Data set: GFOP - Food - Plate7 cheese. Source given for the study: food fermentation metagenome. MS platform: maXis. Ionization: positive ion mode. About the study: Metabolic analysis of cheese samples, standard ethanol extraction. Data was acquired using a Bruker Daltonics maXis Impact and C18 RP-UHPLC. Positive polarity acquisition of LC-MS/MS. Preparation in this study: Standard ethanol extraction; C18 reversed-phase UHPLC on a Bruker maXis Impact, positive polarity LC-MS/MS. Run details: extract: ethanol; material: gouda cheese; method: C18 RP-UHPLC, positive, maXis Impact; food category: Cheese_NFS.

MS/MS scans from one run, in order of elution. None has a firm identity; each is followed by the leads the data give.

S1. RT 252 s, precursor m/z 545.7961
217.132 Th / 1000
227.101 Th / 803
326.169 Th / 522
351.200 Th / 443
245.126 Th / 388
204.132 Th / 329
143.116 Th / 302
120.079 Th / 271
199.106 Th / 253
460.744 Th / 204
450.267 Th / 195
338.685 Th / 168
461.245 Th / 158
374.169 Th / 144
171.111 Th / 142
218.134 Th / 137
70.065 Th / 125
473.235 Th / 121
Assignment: Fragments with one fitting formula: 70.065 C4H8N+. No formula scored well. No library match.

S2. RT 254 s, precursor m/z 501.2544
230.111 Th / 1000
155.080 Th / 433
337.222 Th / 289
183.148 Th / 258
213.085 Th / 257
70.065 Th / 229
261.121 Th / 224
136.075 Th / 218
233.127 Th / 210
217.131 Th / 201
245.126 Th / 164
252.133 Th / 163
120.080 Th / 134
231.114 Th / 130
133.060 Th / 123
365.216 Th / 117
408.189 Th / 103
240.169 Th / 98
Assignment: Fragments with one fitting formula: 120.080 C8H10N+, 70.065 C4H8N+. Often a marker: 70.065 (proline immonium); isomers are possible. No formula scored well. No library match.

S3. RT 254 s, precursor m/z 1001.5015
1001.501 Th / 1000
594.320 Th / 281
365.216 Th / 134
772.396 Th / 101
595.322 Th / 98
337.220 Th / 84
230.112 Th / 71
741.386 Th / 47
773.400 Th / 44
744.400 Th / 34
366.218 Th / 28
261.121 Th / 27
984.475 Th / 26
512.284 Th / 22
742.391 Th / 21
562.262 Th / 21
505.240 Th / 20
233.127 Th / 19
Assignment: Tentatively CCC(C)C(NC(=O)C1CCCN1C(=O)CNC(=O)C1CCCN1C(=O)C(Cc1ccccc1)NC(=O)C1CCCN1C(=O)C(N)Cc1ccc(O)cc1)C(=O)N1CCCC1C(=O)NC(CC(N)=O)C(=O)O or a related isomer (C50H68N10O12, [M+H]+). Class: Carboxylic acids and derivatives.
Chance of each structure for C50H68N10O12 [M+H]+: 38% CCC(C)C(NC(=O)C1CCCN1C(=O)CNC(=O)C1CCCN1C(=O)C(Cc1ccccc1)NC(=O)C1CCCN1C(=O)C(N)Cc1ccc(O)cc1)C(=O)N1CCCC1C(=O)NC(CC(N)=O)C(=O)O; 62% not listed
Annotated peaks: 261.121 C10H13N8O+; 984.475 C50H66N9O12+ loss of NH3; 1001.501 C50H69N10O12+ precursor

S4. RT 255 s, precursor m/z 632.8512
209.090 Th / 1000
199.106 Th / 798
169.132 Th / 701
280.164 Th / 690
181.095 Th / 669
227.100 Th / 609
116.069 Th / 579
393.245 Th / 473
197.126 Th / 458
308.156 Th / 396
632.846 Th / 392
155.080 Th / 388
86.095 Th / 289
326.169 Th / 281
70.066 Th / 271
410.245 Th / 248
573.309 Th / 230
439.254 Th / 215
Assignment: Fragments with one fitting formula: 86.095 C5H12N+, 70.066 C4H8N+. Often a marker: 86.095 (leucine or isoleucine immonium), 70.066 (proline immonium); isomers are possible. No formula scored well. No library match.

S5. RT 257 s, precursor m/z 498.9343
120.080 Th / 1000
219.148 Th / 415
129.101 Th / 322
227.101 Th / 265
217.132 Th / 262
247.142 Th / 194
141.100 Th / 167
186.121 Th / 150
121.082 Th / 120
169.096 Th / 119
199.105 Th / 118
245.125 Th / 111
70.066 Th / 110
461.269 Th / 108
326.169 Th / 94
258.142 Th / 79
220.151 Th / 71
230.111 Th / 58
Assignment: Fragments with one fitting formula: 120.080 C8H10N+, 70.066 C4H8N+. Often a marker: 120.080 (phenylalanine immonium); isomers are possible. No formula scored well. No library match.

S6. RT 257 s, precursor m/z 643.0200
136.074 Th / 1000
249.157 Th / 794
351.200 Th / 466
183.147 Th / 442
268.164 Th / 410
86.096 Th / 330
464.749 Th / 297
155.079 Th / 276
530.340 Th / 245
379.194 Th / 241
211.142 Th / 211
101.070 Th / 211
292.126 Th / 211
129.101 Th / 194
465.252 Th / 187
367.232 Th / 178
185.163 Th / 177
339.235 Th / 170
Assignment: Fragments with one fitting formula: 101.070 C4H9N2O+, 86.096 C5H12N+. Often a marker: 86.096 (leucine or isoleucine immonium); isomers are possible. No formula scored well. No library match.

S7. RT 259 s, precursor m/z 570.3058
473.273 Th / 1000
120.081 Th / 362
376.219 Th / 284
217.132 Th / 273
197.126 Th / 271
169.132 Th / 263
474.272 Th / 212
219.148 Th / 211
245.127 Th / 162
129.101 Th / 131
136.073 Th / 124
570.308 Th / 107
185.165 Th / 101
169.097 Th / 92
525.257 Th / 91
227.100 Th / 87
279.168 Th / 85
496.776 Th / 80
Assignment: Fragments with one fitting formula: 120.081 C8H10N+. Often a marker: 120.081 (phenylalanine immonium); isomers are possible. No formula scored well. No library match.

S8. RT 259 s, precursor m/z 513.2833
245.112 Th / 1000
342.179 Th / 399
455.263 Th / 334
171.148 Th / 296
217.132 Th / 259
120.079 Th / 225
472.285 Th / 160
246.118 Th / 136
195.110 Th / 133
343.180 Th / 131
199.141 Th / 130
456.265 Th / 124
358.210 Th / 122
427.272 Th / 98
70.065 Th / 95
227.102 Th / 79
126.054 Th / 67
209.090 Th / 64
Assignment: Fragments with one fitting formula: 70.065 C4H8N+. No formula scored well. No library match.

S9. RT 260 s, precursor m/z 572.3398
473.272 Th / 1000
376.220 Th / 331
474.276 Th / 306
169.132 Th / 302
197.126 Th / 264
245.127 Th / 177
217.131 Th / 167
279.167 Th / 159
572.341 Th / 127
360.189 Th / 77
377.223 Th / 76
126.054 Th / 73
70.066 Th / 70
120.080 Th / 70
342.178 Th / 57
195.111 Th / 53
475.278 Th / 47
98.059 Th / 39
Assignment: Tentatively CC(C)CC(NC(=O)C(Cc1ccccc1)NC(=O)C1CCCN1C(=O)C1CCCN1C(=O)C(N)C(C)C)C(=O)O or a related isomer (C30H45N5O6, [M+H]+).
Chance of each structure for C30H45N5O6 [M+H]+: 55% CC(C)CC(NC(=O)C(Cc1ccccc1)NC(=O)C1CCCN1C(=O)C1CCCN1C(=O)C(N)C(C)C)C(=O)O; 5% CCC(C)C(NC(=O)C(Cc1ccccc1)NC(=O)C1CCCN1C(=O)C1CCCN1C(=O)C(N)C(C)C)C(=O)O (in silico); 40% not listed
Annotated peaks: 70.066 C4H8N+; 120.080 C8H10N+; 126.054 C6H8NO2+; 197.126 C8H15N5O+•; 245.127 C14H17N2O2+; 360.189 C14H26N5O6+; 473.272 C25H37N4O5+ loss of C5H9NO; 572.341 C30H46N5O6+ precursor

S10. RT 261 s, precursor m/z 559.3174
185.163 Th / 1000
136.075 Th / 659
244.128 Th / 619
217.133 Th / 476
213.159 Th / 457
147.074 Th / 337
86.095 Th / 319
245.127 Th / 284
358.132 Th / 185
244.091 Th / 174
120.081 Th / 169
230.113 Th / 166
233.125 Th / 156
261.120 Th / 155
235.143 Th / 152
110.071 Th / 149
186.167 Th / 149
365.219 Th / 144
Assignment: Fragments with one fitting formula: 120.081 C8H10N+, 110.071 C5H8N3+. Often a marker: 120.081 (phenylalanine immonium); isomers are possible. No formula scored well. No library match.

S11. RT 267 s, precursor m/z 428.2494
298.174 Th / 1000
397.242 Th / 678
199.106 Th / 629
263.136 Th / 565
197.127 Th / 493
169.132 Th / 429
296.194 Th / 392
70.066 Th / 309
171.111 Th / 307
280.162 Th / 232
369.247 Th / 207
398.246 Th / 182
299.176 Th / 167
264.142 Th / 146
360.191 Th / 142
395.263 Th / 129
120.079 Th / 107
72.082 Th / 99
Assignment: Fragments with one fitting formula: 72.082 C4H10N+, 70.066 C4H8N+. Often a marker: 70.066 (proline immonium); isomers are possible. No formula scored well. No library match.

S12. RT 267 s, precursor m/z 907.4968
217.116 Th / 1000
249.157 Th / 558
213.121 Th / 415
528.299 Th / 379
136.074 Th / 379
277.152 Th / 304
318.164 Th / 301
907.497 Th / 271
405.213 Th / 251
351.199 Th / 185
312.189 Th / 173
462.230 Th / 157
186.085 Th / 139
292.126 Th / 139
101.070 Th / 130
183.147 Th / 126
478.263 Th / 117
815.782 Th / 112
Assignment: Fragments with one fitting formula: 101.070 C4H9N2O+. No formula scored well. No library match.

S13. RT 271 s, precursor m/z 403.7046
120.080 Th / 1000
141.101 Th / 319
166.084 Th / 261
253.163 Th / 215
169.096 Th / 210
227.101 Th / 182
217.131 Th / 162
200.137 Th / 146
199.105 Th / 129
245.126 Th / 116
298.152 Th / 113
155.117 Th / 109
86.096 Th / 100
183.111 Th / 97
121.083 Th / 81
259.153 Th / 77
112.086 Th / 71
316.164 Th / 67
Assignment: Fragments with one fitting formula: 112.086 C5H10N3+, 86.096 C5H12N+. No formula scored well. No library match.

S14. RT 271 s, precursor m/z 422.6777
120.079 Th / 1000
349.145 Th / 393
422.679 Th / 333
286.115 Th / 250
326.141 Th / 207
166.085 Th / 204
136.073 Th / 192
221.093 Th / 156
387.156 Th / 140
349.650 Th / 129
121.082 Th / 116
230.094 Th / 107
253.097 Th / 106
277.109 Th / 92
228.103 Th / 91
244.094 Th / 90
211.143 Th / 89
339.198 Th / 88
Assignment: No formula scored well. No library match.

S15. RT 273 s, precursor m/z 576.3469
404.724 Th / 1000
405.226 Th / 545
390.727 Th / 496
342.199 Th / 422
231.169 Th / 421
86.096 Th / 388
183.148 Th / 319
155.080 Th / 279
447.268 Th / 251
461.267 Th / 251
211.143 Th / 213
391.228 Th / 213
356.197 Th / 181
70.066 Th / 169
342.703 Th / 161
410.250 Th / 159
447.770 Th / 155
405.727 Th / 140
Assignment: Fragments with one fitting formula: 86.096 C5H12N+, 70.066 C4H8N+. Often a marker: 86.096 (leucine or isoleucine immonium), 70.066 (proline immonium); isomers are possible. No formula scored well. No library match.

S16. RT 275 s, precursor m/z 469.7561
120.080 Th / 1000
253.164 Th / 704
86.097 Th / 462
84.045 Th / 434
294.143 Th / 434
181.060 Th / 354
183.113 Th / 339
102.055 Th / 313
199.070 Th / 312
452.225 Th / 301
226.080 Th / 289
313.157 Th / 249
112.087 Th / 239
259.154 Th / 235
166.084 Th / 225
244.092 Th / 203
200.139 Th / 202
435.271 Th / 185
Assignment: Fragments with one fitting formula: 120.080 C8H10N+, 102.055 C4H8NO2+, 86.097 C5H12N+, 84.045 C4H6NO+. Often a marker: 120.080 (phenylalanine immonium), 86.097 (leucine or isoleucine immonium), 84.045 (glutamate or glutamine fragment); isomers are possible. No formula scored well. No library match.

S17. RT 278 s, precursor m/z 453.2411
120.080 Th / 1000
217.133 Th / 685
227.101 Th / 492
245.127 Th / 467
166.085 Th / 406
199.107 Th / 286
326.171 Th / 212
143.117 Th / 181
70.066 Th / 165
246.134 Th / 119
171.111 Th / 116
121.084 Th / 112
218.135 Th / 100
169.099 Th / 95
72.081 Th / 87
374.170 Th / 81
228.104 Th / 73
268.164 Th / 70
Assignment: Fragments with one fitting formula: 120.080 C8H10N+, 72.081 C4H10N+, 70.066 C4H8N+. Often a marker: 120.080 (phenylalanine immonium), 70.066 (proline immonium); isomers are possible. No formula scored well. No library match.

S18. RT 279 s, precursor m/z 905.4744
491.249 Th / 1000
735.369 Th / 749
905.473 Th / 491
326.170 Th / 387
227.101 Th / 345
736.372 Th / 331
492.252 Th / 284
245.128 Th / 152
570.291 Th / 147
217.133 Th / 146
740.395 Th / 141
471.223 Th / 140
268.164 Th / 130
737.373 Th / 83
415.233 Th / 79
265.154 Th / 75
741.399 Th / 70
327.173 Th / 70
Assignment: [M+H]+ of C46H64N8O11; probably CC(NC(=O)C(N)C(C)C)C(=O)N1CCCC1C(=O)NC(Cc1ccccc1)C(=O)N1CCCC1C(=O)NC(CCC(=O)O)C(=O)NC(C(=O)NC(Cc1ccccc1)C(=O)O)C(C)C or a near isomer.
Chance of each structure for C46H64N8O11 [M+H]+: 78% CC(NC(=O)C(N)C(C)C)C(=O)N1CCCC1C(=O)NC(Cc1ccccc1)C(=O)N1CCCC1C(=O)NC(CCC(=O)O)C(=O)NC(C(=O)NC(Cc1ccccc1)C(=O)O)C(C)C; 22% not listed
Annotated peaks: 217.133 C13H17N2O+; 227.101 C10H15N2O4+; 245.128 C14H17N2O2+; 265.154 C14H21N2O3+; 268.164 C13H22N3O3+; 905.473 C46H65N8O11+ precursor

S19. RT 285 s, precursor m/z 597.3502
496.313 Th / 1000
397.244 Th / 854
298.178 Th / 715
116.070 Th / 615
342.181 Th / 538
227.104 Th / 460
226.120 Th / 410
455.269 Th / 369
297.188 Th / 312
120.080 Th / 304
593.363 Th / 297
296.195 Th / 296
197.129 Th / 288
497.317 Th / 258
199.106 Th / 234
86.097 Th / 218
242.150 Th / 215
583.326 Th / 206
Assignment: Fragments with one fitting formula: 120.080 C8H10N+, 116.070 C5H10NO2+. Often a marker: 120.080 (phenylalanine immonium); isomers are possible. No formula scored well. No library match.

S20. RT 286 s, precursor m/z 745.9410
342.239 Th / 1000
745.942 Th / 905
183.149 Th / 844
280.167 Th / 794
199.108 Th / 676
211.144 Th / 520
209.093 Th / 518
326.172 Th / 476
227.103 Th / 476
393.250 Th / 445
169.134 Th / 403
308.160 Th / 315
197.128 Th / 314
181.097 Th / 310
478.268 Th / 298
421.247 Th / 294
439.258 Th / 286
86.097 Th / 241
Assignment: Fragments with one fitting formula: 169.134 C9H17N2O+. No formula scored well. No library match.

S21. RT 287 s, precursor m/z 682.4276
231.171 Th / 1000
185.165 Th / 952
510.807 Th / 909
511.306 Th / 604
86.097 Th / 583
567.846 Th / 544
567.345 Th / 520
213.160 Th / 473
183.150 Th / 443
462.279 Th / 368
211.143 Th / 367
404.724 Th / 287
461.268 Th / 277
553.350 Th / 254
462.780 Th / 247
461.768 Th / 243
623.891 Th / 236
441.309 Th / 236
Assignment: Fragments with one fitting formula: 86.097 C5H12N+. Often a marker: 86.097 (leucine or isoleucine immonium); isomers are possible. No formula scored well. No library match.

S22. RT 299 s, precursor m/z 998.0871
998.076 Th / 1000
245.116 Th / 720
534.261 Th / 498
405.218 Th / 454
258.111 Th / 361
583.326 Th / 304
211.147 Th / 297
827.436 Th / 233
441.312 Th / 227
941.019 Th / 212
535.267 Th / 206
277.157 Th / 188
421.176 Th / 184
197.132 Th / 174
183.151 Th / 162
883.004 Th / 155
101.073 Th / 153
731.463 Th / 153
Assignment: No formula scored well. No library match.

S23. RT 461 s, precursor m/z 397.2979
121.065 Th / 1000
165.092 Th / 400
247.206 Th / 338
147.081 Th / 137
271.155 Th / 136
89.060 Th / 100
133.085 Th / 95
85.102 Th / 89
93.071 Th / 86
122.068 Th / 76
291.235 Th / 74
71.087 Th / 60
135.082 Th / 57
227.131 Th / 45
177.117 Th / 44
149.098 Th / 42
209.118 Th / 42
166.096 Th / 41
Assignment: Fragments with one fitting formula: 121.065 C8H9O+, 89.060 C4H9O2+, 85.102 C6H13+. No formula scored well. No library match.

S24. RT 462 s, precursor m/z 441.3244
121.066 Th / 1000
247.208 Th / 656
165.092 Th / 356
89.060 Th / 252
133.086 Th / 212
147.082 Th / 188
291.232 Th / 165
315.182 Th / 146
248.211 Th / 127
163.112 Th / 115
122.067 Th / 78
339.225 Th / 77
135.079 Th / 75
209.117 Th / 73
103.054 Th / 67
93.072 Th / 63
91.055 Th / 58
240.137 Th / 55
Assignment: Fragments with one fitting formula: 165.092 C10H13O2+, 163.112 C11H15O+, 103.054 C8H7+, 91.055 C7H7+, 89.060 C4H9O2+. Often a marker: 89.060 (polyethylene glycol unit); isomers are possible. No formula scored well. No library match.

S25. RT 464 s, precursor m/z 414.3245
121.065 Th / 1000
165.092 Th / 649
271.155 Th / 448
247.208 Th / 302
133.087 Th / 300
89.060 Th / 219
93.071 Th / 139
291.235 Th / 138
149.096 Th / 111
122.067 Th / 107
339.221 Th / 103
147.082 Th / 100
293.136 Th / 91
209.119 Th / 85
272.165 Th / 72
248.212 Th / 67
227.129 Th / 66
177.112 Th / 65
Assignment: Fragments with one fitting formula: 121.065 C8H9O+, 89.060 C4H9O2+. Often a marker: 89.060 (polyethylene glycol unit); isomers are possible. No formula scored well. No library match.
